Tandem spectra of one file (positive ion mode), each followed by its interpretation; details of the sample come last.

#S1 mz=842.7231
(59.0613,100)
(67.0551,20) [C5H7+]
(69.0707,10) [C5H9+]
(79.0550,11) [C6H7+]
(81.0706,25) [C6H9+]
(93.0705,13) [C7H9+]
(95.0862,22) [C7H11+]
(184.0737,13) [C9H12O4+•]
(545.4586,12) [C35H61O4+]
(547.4728,14) [C35H63O4+]
Best ion formula, uncertain: C53H96NO6+. (p = 0.81). RT 15.7 min.

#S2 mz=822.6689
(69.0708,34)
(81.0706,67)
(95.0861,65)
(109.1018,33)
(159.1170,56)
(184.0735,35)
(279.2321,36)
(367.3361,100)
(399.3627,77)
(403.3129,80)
Small ions: 159.1170 C12H15+, 109.1018 C8H13+, 95.0861 C7H11+, 81.0706 C6H9+, 69.0708 C5H9+. RT 15.7 min.

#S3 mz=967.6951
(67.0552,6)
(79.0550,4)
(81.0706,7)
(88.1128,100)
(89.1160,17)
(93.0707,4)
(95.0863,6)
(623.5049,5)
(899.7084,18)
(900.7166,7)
Small ions: 95.0863 C7H11+, 88.1128 C5H14N+, 81.0706 C6H9+, 67.0552 C5H7+. RT 15.7 min.

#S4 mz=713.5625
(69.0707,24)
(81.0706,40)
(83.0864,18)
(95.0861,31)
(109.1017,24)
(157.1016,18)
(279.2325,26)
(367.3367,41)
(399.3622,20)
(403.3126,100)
Small ions: 157.1016 C12H13+, 109.1017 C8H13+, 95.0861 C7H11+, 83.0864 C6H11+, 81.0706 C6H9+, 69.0707 C5H9+. RT 15.7 min.

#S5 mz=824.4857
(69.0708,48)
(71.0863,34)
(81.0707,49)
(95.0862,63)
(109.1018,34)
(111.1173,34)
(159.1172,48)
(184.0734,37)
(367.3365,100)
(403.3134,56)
Small ions: 159.1172 C12H15+, 111.1173 C8H15+, 109.1018 C8H13+, 95.0862 C7H11+, 81.0707 C6H9+, 71.0863 C5H11+, 69.0708 C5H9+. RT 15.7 min.

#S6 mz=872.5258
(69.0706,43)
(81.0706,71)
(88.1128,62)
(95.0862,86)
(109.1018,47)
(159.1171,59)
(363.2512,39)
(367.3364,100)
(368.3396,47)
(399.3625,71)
Small ions: 159.1171 C12H15+, 109.1018 C8H13+, 95.0862 C7H11+, 88.1128 C5H14N+, 81.0706 C6H9+, 69.0706 C5H9+. RT 15.7 min.

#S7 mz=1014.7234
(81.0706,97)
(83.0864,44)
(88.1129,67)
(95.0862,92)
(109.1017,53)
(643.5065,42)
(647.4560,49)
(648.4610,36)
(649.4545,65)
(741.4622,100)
Small ions: 109.1017 C8H13+, 95.0862 C7H11+, 88.1129 C5H14N+, 83.0864 C6H11+, 81.0706 C6H9+. RT 15.7 min.

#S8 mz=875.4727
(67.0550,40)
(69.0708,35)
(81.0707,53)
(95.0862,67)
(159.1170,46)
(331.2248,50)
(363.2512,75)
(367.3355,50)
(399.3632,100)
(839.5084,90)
Small ions: 95.0862 C7H11+, 81.0707 C6H9+, 69.0708 C5H9+, 67.0550 C5H7+. RT 15.7 min.

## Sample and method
Organism or sample type: Homo sapiens
Instrument: Q-Exactive
Preparation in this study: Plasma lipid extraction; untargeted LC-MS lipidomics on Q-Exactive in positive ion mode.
Material: plasma
Method: positive mode LC-MS, Q-Exactive
Clinical group: early-stage lung cancer
Study: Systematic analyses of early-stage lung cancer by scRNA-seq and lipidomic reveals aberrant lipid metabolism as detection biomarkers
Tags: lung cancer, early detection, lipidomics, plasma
